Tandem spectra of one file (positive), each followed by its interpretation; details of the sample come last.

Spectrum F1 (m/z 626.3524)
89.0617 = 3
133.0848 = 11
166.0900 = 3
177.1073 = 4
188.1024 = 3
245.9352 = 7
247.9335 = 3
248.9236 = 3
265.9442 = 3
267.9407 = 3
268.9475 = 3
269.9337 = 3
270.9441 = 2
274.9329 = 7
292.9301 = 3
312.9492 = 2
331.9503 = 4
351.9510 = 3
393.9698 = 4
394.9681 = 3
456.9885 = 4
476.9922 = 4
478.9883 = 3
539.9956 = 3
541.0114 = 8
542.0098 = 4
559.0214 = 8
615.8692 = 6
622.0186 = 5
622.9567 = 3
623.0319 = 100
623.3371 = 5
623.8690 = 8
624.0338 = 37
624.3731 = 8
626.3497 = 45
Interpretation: Ion formula probably C30H53NNaO11+. This ion alone may not settle the call. Much of the strong signal is not assigned to this ion. Retention 215 s.

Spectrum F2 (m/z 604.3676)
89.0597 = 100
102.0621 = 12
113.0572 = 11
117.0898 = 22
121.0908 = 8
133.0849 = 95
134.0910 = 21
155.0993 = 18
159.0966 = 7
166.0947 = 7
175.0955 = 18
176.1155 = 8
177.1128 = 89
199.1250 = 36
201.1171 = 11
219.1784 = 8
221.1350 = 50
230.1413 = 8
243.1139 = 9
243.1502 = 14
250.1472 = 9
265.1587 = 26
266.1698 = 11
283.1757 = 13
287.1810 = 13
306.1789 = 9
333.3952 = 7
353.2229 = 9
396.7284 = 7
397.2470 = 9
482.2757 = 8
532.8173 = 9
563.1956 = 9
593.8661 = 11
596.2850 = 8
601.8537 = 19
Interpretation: Ion formula probably C30H54NO11+. A better scan would help confirm this. Retention 216 s.

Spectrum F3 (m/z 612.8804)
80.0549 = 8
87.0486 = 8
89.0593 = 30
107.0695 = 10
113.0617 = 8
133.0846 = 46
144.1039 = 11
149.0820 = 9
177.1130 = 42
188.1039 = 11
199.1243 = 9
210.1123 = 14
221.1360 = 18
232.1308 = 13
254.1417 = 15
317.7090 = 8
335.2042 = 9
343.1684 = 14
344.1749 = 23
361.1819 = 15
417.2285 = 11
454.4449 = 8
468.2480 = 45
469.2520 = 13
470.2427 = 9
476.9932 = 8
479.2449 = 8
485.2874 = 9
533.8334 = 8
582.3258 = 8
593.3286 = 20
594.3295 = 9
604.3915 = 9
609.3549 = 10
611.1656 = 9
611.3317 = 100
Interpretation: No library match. No formula scored well. Low-mass fragments fit 107.0695 C4H11O3+, 89.0593 C4H9O2+. Retention 216 s.

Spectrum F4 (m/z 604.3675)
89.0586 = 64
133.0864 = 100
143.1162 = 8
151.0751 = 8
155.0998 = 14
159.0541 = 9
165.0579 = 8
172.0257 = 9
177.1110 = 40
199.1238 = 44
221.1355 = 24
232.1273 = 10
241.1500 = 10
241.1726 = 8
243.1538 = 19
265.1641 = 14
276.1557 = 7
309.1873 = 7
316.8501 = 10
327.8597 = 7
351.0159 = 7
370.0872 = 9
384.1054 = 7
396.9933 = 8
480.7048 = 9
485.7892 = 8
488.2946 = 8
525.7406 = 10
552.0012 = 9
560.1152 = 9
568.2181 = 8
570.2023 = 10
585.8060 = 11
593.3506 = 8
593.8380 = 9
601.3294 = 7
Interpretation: Ion formula probably C30H54NO11+. A better scan would help confirm this. Retention 217 s.

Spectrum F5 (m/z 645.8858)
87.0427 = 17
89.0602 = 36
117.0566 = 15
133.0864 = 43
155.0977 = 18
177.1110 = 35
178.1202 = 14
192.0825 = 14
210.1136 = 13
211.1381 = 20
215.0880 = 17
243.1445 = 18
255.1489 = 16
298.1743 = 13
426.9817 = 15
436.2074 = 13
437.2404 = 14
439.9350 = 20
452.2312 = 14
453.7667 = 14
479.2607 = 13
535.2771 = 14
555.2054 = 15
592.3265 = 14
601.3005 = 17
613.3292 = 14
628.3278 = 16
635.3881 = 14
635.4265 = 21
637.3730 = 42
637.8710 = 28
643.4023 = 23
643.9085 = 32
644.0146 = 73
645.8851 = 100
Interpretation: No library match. No formula scored well. Low-mass fragments fit 89.0602 C4H9O2+, 87.0427 C4H7O2+. Retention 217 s.

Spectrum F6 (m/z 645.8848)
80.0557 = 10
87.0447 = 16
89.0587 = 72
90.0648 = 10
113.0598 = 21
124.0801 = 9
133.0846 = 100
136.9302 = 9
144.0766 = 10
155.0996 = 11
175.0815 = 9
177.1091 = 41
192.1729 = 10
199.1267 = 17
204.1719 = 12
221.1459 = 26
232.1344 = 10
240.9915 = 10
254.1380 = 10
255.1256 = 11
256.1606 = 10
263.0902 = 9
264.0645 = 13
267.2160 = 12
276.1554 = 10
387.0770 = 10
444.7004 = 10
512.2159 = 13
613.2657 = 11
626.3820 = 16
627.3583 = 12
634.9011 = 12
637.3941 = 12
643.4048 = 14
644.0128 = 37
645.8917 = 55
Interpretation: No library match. No formula scored well. Low-mass fragments fit 113.0598 C6H9O2+, 89.0587 C4H9O2+. Retention 219 s.

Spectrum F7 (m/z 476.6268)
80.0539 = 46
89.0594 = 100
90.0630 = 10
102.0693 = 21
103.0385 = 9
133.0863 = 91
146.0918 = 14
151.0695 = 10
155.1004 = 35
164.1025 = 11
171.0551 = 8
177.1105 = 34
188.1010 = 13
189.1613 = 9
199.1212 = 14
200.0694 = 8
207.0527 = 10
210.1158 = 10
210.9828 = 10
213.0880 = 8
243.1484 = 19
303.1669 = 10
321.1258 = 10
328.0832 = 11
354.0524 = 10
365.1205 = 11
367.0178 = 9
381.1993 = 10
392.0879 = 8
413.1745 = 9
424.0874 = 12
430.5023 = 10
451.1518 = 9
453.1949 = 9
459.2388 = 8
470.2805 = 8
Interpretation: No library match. No formula scored well. Low-mass fragments fit 103.0385 C4H7O3+, 89.0594 C4H9O2+. Retention 225 s.

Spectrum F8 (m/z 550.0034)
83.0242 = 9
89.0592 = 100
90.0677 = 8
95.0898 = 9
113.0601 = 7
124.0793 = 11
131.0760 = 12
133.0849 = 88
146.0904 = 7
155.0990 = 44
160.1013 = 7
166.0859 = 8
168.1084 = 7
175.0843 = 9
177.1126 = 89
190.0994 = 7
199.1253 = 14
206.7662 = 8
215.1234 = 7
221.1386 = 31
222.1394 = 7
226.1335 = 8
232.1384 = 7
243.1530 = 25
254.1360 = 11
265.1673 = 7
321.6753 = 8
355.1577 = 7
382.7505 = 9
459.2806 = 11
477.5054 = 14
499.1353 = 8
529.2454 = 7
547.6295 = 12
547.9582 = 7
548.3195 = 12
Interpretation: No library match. No formula scored well. Low-mass fragments fit 113.0601 C6H9O2+, 89.0592 C4H9O2+, 83.0242 C3H3N2O+. Retention 231 s.

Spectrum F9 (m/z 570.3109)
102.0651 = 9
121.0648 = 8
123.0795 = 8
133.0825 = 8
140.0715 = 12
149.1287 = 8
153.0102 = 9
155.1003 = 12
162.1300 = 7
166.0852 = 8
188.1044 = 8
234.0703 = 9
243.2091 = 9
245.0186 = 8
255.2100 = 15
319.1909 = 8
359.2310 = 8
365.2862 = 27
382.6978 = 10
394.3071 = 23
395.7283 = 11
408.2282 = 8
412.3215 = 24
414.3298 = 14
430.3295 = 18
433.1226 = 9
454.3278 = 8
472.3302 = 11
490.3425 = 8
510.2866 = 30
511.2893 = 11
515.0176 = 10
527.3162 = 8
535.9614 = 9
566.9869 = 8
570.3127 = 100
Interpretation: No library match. No formula scored well. Precursor loses C2H4O2 to 510.2866, HPO3 to 490.3425, H3PO4 to 472.3302. Low-mass fragments fit 121.0648 C8H9O+, 102.0651 C3H8N3O+. Retention 236 s.

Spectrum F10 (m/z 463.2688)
125.0943 = 8
148.0574 = 7
183.1181 = 7
191.1437 = 8
196.1251 = 6
197.1329 = 8
207.0952 = 11
217.1337 = 9
225.1639 = 7 = C17H21+
236.1723 = 6
275.1430 = 8
304.2374 = 8
335.2448 = 10
337.2570 = 9
345.1964 = 8
352.2443 = 6
353.2343 = 11
363.2530 = 17 = C22H35O4+ loss of C4H4O3
364.2410 = 10
371.2794 = 6
374.2188 = 11
376.2104 = 7
380.8383 = 7
381.2446 = 25
382.2375 = 9
383.2528 = 6
391.2332 = 11
399.2499 = 36 = C25H35O4+ loss of CH2O2 + H2O
400.2545 = 9
409.2353 = 13 = C26H33O4+ loss of 3 H2O
427.2439 = 100 = C26H35O5+ loss of 2 H2O
428.2538 = 26 = C26H36O5+•
429.8938 = 7
445.2614 = 55
446.2673 = 20
463.2636 = 10 = C26H39O7+ (precursor)
Interpretation: Ion C26H39O7+, likely [M+H]+ of C26H38O7; structure open. Retention 252 s.
Ranked candidates for C26H38O7 [M+H]+: 32% CC(CCC(=O)O)C1CCC2C3C(=O)CC4CC(C(=O)O)CCC4(C)C3CC(C(=O)O)C12C; 68% none of these

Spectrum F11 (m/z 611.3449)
84.0796 = 7 = C5H10N+
111.0689 = 7
117.0688 = 8 = C9H9+
117.0908 = 8 = C6H13O2+
126.0939 = 15
149.0724 = 9
150.0890 = 43 = C7H10N4+•
168.1030 = 77
169.1031 = 7
184.0999 = 8
220.7554 = 11
228.1248 = 9
233.0776 = 8
275.1700 = 17 = C11H23N4O4+
277.1519 = 11 = C15H21N2O3+
293.1838 = 89 = C16H25N2O3+
294.0558 = 7
294.1825 = 18
298.1346 = 13 = C22H18O+•
299.0220 = 7
317.0766 = 8 = C15H13N2O6+
329.1401 = 14
329.1930 = 9
395.2460 = 10 = C16H35N4O7+
431.2304 = 7 = C27H31N2O3+ loss of C6H16N2O4
446.5361 = 9
479.0208 = 8
480.0521 = 7
484.1347 = 8
487.1511 = 8
496.2988 = 9 = C25H42N3O7+ loss of C8H5N
564.5334 = 8
590.3008 = 10
593.3483 = 7
606.9643 = 8
611.3420 = 100 = C33H47N4O7+ (precursor)
Interpretation: Ion C33H47N4O7+, likely [M+H]+ of C33H46N4O7; structure open. A better scan would help confirm this. Retention 253 s.

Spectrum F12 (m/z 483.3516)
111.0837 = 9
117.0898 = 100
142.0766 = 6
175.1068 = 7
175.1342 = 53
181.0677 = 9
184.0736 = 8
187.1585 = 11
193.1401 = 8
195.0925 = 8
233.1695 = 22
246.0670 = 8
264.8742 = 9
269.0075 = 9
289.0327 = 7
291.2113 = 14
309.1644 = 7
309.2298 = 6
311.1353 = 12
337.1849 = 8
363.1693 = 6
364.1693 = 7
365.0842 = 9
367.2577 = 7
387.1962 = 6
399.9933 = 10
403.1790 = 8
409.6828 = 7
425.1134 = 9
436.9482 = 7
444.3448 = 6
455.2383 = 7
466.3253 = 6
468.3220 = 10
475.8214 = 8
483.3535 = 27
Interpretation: [M+H]+ of C24H50O9, probably PPG (8), CC(O)COC(C)COC(C)COC(C)COC(C)COC(C)COC(C)COC(C)CO. Retention 261 s.

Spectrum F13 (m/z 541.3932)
101.0959 = 7 = C6H13O+
117.0670 = 10
117.0902 = 100 = C6H13O2+
117.1463 = 7
132.0930 = 9
133.0890 = 6
150.0871 = 7
176.1355 = 14
183.9648 = 9
203.1498 = 9
217.1691 = 9
233.1715 = 19
234.1792 = 6
291.2166 = 9 = C15H31O5+
293.1003 = 8
309.2215 = 11
341.1976 = 7
407.3008 = 5 = C21H43O7+ loss of C6H14O3
423.3272 = 6 = C22H47O7+ loss of C5H10O3
441.3186 = 6 = C25H45O6+ loss of C2H12O4
442.2116 = 8
455.3134 = 6
457.9597 = 6
459.2009 = 8
459.3405 = 9
479.2636 = 6
483.3472 = 6
484.9791 = 9
490.0710 = 5
493.2224 = 6
514.6518 = 8
518.2926 = 7
526.3448 = 11
538.2612 = 10
538.3212 = 10
539.2735 = 12
Interpretation: [M+H]+ of C27H56O10; a weak lead is PPG (9), CC(O)COC(C)COC(C)COC(C)COC(C)COC(C)COC(C)COC(C)COC(C)CO or something close to it. Retention 279 s.
Ranked candidates for C27H56O10 [M+H]+: 44% PPG (9), CC(O)COC(C)COC(C)COC(C)COC(C)COC(C)COC(C)COC(C)COC(C)CO; 56% none of these

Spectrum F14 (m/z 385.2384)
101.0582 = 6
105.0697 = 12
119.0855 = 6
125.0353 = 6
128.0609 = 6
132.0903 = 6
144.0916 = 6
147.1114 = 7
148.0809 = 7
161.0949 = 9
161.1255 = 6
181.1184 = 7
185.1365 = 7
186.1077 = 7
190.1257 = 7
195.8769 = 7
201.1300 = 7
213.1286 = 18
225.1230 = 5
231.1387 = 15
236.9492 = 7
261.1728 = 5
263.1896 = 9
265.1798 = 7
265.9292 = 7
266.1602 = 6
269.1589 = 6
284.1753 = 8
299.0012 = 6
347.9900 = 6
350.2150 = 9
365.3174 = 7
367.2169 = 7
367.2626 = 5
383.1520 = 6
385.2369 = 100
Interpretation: The ion is C24H33O4+. A better scan would help confirm this. Retention 280 s.

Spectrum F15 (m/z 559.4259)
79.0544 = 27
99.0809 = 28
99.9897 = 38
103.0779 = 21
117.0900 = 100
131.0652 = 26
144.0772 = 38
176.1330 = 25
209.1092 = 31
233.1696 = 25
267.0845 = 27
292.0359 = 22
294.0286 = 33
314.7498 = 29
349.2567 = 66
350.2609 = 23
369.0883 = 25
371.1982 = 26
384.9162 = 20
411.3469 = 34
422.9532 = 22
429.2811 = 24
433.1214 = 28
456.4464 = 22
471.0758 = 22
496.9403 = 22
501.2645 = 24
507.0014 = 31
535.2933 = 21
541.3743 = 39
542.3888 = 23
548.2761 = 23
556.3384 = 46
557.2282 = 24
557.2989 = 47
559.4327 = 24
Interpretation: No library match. No formula scored well. Low-mass fragments fit 99.0809 C6H11O+, 79.0544 C6H7+. Retention 282 s.

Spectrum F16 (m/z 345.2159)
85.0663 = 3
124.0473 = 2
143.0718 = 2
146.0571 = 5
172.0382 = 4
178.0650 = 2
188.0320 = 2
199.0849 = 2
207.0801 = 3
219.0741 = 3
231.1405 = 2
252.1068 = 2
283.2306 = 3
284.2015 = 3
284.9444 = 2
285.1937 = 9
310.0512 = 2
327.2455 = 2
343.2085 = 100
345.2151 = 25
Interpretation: Ion formula probably C20H29N2O3+. A better scan would help confirm this. Much of the strong signal is not assigned to this ion. Retention 288 s.

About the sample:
Species: Homo sapiens
MS platform: maXis impact HD
Preparation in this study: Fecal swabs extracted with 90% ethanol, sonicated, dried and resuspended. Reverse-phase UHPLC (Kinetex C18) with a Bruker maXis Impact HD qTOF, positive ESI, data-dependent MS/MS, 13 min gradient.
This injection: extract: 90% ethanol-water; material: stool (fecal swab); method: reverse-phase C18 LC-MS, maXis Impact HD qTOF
Project: American Gut Phase 1 - Metabolomics
Keywords: human, stool, fecal, metabolome
